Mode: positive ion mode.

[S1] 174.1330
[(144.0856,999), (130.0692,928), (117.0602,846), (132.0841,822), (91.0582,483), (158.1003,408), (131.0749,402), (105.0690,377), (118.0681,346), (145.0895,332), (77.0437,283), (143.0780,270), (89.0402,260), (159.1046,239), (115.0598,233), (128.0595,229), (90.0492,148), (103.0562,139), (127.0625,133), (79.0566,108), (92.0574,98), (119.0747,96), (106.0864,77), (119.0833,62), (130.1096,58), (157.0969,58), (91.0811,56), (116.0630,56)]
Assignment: Precursor loses C3H9N to 115.0598. Eluted at 598 s.

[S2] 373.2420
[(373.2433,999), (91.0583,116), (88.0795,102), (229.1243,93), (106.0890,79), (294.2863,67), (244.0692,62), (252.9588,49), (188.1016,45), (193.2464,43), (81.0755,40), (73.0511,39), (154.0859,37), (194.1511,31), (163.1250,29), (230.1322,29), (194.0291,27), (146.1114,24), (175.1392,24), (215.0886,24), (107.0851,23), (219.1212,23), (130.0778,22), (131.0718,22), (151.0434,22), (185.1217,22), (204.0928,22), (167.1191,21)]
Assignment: By mass alone: 167.1191 C9H15N2O+, 131.0718 C6H11O3+. Eluted at 579 s.

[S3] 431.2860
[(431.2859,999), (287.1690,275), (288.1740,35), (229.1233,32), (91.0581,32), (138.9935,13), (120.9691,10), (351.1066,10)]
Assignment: Formula candidates: C23H43O5S+ (score 0.52, explains 55%). If right, neutral C23H42O5S, [M+H]+. Under C23H43O5S+: assigned ions: 287.1690 C15H27O3S+, 229.1233 C15H17O2+, 91.0581 C4H11S+. Eluted at 617 s.

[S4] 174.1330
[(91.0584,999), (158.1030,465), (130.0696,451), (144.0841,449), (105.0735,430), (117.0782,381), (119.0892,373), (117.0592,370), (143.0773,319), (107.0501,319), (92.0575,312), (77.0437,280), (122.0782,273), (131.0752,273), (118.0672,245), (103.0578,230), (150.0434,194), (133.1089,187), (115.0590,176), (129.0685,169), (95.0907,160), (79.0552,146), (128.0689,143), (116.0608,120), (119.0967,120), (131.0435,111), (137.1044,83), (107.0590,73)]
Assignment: Precursor loses C3H9N to 115.0590. Eluted at 573 s.

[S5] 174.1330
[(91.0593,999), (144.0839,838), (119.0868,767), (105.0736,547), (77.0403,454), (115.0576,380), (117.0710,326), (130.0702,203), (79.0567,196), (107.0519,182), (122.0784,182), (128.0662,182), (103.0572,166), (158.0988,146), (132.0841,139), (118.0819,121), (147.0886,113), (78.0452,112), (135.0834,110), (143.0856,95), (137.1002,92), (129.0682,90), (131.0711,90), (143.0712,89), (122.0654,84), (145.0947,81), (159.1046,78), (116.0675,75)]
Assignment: Not annotated. Eluted at 572 s.

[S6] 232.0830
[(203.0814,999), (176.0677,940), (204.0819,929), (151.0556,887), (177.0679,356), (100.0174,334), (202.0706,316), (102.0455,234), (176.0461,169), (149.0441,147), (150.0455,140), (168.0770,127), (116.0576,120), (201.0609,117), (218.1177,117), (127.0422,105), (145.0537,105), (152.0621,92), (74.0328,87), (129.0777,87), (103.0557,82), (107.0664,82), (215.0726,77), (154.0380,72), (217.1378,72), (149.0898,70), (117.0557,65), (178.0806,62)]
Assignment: By mass alone: 117.0557 C5H9O3+. Eluted at 585 s.

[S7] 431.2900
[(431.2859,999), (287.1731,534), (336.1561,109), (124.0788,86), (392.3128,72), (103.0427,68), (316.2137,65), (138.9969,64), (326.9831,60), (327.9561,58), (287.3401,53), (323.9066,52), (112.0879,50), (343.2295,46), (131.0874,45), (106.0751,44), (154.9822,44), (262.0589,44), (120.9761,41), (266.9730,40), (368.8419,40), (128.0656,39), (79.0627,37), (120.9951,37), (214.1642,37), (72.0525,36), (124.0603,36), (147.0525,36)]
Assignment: By mass alone: 112.0879 C5H10N3+. Eluted at 614 s.

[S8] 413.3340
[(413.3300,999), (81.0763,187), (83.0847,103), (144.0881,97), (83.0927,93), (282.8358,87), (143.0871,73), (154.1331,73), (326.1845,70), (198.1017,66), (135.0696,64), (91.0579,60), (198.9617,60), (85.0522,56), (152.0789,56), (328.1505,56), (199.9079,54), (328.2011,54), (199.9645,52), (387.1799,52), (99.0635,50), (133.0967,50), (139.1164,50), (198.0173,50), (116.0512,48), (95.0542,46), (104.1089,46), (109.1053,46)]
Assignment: By mass alone: 143.0871 C11H11+. Eluted at 601 s.

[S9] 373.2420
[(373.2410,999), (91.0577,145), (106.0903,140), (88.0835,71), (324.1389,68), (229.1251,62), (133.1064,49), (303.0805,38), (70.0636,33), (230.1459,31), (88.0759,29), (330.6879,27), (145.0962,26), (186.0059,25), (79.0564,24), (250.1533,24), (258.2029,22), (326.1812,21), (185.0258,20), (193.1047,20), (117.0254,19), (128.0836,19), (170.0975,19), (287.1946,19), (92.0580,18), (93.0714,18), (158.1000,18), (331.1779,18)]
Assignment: By mass alone: 170.0975 C12H12N+, 88.0759 C4H10NO+. Eluted at 578 s.

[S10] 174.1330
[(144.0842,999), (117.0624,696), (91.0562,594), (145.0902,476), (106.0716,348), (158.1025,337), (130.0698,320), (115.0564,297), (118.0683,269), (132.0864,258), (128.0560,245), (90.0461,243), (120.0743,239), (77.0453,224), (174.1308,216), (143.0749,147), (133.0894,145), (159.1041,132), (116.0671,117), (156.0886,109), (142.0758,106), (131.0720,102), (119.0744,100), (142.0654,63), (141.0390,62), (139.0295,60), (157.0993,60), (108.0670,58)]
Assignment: Precursor loses C3H6 to 132.0864. Eluted at 596 s.

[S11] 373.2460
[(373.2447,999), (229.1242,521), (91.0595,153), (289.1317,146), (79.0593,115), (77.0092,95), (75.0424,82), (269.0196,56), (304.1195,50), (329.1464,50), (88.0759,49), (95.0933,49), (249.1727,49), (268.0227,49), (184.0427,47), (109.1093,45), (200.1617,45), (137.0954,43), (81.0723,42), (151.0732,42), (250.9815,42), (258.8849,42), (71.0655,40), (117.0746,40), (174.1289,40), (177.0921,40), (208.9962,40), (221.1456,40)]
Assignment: By mass alone: 174.1289 C12H16N+, 88.0759 C4H10NO+. Eluted at 576 s.

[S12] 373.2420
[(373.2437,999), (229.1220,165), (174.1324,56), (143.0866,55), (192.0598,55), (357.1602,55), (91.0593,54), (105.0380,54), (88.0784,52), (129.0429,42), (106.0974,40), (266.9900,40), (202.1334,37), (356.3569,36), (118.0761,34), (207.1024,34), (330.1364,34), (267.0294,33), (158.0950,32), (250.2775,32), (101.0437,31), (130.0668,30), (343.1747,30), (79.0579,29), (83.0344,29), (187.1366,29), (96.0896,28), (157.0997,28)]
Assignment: By mass alone: 143.0866 C11H11+. Eluted at 580 s.

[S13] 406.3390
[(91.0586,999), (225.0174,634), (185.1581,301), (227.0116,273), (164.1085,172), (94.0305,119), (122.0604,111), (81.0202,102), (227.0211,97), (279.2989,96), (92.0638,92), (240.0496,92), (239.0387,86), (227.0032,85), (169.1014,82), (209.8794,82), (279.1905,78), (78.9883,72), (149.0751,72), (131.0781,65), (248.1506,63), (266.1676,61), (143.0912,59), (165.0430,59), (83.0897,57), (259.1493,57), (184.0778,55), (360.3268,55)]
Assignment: By mass alone: 164.1085 C10H14NO+. Eluted at 617 s.

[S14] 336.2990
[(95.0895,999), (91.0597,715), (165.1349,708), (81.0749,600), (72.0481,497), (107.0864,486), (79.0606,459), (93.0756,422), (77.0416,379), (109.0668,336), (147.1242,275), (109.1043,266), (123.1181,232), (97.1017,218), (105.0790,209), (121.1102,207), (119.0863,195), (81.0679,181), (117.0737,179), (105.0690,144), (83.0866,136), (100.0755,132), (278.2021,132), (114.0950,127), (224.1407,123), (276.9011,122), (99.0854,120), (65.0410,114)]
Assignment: By mass alone: 123.1181 C9H15+, 119.0863 C9H11+, 107.0864 C8H11+, 97.1017 C7H13+, 83.0866 C6H11+. Eluted at 591 s.

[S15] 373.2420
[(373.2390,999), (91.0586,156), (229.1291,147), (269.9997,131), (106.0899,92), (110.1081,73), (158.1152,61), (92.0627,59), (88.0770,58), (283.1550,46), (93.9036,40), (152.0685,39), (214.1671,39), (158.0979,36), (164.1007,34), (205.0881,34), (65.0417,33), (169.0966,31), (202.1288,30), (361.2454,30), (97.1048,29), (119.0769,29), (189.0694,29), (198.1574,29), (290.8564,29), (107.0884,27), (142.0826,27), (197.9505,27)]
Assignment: By mass alone: 158.0979 C11H12N+, 88.0770 C4H10NO+. Eluted at 577 s.

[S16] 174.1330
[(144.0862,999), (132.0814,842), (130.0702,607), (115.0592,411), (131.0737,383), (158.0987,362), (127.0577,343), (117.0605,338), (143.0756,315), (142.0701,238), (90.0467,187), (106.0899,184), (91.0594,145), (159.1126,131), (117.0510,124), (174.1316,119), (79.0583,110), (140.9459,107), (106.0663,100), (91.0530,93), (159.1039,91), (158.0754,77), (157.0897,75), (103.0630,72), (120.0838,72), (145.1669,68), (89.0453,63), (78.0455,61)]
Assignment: Precursor loses C3H9N to 115.0592. Eluted at 596 s.

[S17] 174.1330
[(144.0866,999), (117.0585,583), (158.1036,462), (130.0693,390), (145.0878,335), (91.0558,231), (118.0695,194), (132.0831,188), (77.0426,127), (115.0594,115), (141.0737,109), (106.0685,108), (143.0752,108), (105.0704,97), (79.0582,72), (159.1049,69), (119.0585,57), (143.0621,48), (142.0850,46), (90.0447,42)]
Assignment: Precursor loses C4H8 to 118.0695, C3H9N to 115.0594. Eluted at 597 s.

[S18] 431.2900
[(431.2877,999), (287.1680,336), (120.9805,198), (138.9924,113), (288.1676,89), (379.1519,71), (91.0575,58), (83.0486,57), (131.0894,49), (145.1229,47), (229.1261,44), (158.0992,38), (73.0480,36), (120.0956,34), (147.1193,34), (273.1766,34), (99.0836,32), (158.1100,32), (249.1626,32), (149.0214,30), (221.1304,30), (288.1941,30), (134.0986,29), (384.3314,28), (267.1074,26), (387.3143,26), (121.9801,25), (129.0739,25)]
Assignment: No annotation. Eluted at 615 s.

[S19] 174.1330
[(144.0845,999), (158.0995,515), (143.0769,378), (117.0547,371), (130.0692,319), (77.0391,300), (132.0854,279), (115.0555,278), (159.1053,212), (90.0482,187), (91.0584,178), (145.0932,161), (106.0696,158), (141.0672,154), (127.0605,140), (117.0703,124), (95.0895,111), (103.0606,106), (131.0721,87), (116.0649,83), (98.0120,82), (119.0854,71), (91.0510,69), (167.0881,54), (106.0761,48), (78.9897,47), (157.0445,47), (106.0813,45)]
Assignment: Precursor loses C3H6 to 132.0854, C5H8 to 106.0696. Eluted at 599 s.

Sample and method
Organism or sample type: Rhizoctonia solani
Acquired on: Xevo G2 Q-Tof
Preparation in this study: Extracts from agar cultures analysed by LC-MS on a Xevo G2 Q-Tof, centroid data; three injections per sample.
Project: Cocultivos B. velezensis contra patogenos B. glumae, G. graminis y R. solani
Tags: coculture
